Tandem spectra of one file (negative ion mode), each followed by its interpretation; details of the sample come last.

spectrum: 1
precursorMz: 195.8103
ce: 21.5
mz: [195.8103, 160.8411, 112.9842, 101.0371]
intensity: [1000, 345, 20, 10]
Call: Reads as inorganic or metal-containing ion. (p = 0.65). Retention time: 1839 s.

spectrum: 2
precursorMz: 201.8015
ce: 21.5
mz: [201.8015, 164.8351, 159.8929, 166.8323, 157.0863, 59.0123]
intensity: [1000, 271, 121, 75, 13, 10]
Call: Reads as inorganic or metal-containing ion. (p = 0.80). Retention time: 1838 s.

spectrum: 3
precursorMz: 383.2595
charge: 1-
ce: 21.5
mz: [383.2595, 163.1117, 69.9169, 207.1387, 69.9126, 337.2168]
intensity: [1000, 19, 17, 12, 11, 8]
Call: C25H35O3-; most likely C25H36O3 as [M-H]-. No structure assigned. Retention time: 1839 s.

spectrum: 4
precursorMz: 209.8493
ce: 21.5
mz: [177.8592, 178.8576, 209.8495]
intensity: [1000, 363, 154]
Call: Reads as inorganic or metal-containing ion. (p = 0.80). Retention time: 1838 s.

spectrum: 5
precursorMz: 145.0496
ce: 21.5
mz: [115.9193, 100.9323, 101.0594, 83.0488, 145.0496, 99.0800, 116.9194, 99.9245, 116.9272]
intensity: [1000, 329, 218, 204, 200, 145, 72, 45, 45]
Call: Reads as inorganic or metal-containing ion. A better scan would help confirm this. (p = 0.78) The spectrum may be mixed. Retention time: 1839 s.

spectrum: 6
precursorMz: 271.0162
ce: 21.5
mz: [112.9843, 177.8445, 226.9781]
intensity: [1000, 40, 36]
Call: Reads as inorganic or metal-containing ion. (p = 0.65). Retention time: 1839 s.

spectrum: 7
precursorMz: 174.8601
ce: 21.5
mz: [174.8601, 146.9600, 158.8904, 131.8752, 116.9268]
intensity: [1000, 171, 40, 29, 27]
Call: Reads as inorganic or metal-containing ion. (p = 0.80). Retention time: 1838 s.

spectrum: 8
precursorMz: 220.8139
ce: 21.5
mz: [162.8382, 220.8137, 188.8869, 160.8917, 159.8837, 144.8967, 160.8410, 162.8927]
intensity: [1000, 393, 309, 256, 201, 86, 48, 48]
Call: Reads as inorganic or metal-containing ion. (p = 0.80) The spectrum may be mixed. Retention time: 1838 s.

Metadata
Species: Solanum lycopersicum
Mass spectrometer: Thermo Q Exactive Plus Orbitrap
Method: C30 reversed phase, negative mode
Strain: Moneymaker
Treatment: hypoxia (48 h waterlogging)
Extract: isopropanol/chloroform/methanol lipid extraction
Material: roots
Project: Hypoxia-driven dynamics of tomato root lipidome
